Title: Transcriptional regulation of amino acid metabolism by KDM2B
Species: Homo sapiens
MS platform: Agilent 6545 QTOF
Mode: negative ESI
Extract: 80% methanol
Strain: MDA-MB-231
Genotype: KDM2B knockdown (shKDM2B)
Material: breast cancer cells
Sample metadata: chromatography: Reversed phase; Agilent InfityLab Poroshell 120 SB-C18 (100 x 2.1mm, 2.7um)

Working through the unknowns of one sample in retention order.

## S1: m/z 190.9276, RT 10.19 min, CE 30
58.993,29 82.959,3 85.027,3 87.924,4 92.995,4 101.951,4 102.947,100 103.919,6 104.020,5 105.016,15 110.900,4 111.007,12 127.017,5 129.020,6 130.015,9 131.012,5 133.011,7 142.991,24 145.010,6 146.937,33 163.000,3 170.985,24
Reads as inorganic or metal-containing ion. Estimated probability 0.80.

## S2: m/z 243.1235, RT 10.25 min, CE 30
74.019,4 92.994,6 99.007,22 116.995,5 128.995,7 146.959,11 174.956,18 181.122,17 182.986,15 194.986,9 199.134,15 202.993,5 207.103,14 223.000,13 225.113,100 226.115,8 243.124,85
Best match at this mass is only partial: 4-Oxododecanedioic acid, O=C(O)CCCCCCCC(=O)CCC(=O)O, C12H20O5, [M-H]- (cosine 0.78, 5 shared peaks). Tentative formulas, best first: C12H19O5- (7% of fragment height). Top candidate: [M-H]- of C12H20O5. If C12H19O5-: main product ions: 225.113 C12H17O4-, 181.122 C11H17O2-, 99.007 C4H3O3-.

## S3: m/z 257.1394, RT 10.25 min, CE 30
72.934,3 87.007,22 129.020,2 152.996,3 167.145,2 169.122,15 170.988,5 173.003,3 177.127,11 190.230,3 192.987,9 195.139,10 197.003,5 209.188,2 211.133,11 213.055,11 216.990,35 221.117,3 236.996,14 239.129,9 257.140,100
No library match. No confident formula. Neutral losses: CH2O2 to 211.133.

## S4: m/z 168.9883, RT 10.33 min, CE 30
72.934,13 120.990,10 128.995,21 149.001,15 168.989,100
Reads as inorganic or metal-containing ion. This scan alone may not settle the call. Estimated probability 0.78.

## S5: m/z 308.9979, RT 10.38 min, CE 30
143.189,2 182.988,3 185.005,2 199.252,2 204.988,100 205.991,5 219.027,2 224.994,43 [C6H3F5NaO2-] 228.990,2 245.001,7 249.000,5
Likely formula C6H5F7O2 ([M-H+HCOONa]-, ion C7H5F7NaO4-). This ion alone may not settle the call. Estimated probability 0.85.

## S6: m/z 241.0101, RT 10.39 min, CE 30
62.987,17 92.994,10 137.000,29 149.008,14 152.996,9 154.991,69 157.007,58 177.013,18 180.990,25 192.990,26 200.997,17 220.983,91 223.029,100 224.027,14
Ion formula probably C6H4F7O2-.

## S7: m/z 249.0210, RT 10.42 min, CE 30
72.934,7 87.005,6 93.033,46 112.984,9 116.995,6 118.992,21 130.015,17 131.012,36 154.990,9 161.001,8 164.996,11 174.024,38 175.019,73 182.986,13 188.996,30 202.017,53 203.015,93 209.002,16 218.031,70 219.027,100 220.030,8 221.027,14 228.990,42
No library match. No confident formula. Neutral losses: CH2O2 to 203.015, C2H2O3 to 175.019.

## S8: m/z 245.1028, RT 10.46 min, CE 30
59.012,11 [C2H3O2-] 75.007,86 [C2H3O3-] 83.049,7 [C5H7O-] 87.007,4 114.023,4 115.019,7 125.096,7 [C8H13O-] 176.997,3 180.988,28 185.117,19 187.096,100 [C9H15O4-] 188.101,9 200.025,3 204.988,87 205.991,4 216.039,6 216.990,3 218.031,4 224.997,35 245.103,8 [precursor]
Ion formula probably C11H17O6-. Estimated probability 0.84.

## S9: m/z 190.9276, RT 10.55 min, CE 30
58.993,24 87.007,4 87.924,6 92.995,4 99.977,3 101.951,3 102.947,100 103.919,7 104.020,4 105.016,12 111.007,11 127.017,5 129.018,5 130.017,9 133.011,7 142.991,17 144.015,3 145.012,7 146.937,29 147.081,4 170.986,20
Reads as inorganic or metal-containing ion. Estimated probability 0.80.

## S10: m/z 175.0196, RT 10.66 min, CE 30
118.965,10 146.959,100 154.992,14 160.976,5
Reads as inorganic or metal-containing ion. Estimated probability 0.80.

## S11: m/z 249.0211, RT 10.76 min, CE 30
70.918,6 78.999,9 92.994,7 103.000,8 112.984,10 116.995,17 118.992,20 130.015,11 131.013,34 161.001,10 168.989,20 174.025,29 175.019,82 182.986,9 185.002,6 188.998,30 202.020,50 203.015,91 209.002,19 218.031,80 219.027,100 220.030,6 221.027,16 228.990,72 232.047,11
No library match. No confident formula. Neutral losses: CH2O2 to 203.015, C2H4O2 to 188.998, C2H2O3 to 175.019.

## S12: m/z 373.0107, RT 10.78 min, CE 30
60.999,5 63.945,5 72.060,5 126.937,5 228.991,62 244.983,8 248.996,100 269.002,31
Reads as metal adduct ion. Estimated probability 0.55.

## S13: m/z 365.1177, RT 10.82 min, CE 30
85.909,3 96.914,3 109.076,4 114.037,29 [C5H8NS-] 117.033,3 132.011,12 [C4H6NO2S-] 137.070,7 [C7H9N2O-] 139.086,3 149.060,28 [C9H9O2-] 156.068,4 158.026,4 169.097,100 [C8H13N2O2-] 174.055,17 [C10H8NO2-] 211.124,6 213.014,5 221.002,10 [C9H5N2O3S-] 235.814,4 241.009,10 255.114,39 261.016,8 284.980,6 287.141,21 323.952,4
Tentatively COC(=O)C(NC(=O)Cc1ccccc1)C1NC(C(=O)O)C(C)(C)S1 (C17H22N2O5S, [M-H]-). Class: Carboxylic acids and derivatives. Estimated probability 0.53.
Chance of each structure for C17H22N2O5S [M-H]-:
- COC(=O)C(NC(=O)Cc1ccccc1)C1NC(C(=O)O)C(C)(C)S1, p=0.53
- COC(=O)C(=CNC(C(=O)O)C(C)(C)S)NC(=O)Cc1ccccc1, p=0.06
- none of these, p=0.41

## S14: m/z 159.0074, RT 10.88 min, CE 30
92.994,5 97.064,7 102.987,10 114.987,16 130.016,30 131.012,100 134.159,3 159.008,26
Likely formula C9H4O3 ([M-H]-, ion C9H3O3-). Estimated probability 0.84.

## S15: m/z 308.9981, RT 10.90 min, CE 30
200.997,3 204.988,100 205.991,4 219.027,2 224.994,47 [C6H3F5NaO2-] 228.990,7 245.001,9 [C6H4F6NaO2-] 248.996,7 [C5H4F6NaO3-] 268.981,4
Ion formula probably C7H5F7NaO4-. This ion alone may not settle the call. Estimated probability 0.65.

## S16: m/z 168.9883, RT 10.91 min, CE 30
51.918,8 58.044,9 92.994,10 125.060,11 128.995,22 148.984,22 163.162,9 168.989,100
Reads as inorganic or metal-containing ion. This scan alone may not settle the call. Estimated probability 0.78.
